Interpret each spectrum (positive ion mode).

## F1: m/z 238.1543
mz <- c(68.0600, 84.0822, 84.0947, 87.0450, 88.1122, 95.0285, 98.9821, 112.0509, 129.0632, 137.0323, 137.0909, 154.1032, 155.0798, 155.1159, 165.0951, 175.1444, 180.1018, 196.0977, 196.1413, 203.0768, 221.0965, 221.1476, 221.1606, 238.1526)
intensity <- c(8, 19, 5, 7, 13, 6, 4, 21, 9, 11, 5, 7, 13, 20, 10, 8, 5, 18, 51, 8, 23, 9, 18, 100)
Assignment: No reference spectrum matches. No confident formula. By mass alone: 88.1122 C5H14N+, 87.0450 C4H7O2+. RT = 8.4 min

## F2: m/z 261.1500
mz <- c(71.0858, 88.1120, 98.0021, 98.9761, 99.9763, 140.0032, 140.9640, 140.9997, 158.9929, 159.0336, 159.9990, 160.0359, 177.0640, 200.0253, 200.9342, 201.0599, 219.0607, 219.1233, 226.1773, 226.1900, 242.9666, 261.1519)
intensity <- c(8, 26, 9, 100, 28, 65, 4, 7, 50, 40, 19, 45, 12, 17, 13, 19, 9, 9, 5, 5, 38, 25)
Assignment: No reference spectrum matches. No confident formula. By mass alone: 71.0858 C5H11+. RT = 8.4 min

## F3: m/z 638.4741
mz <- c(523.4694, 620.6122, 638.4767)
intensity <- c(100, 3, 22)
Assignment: Ion formula probably C33H69NO8P+. RT = 8.5 min

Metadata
Organism: Mus musculus
Material: macrophages
Genotype: RAGE knockout
Method: QTOF positive mode
Treatment: BSA (control)
Data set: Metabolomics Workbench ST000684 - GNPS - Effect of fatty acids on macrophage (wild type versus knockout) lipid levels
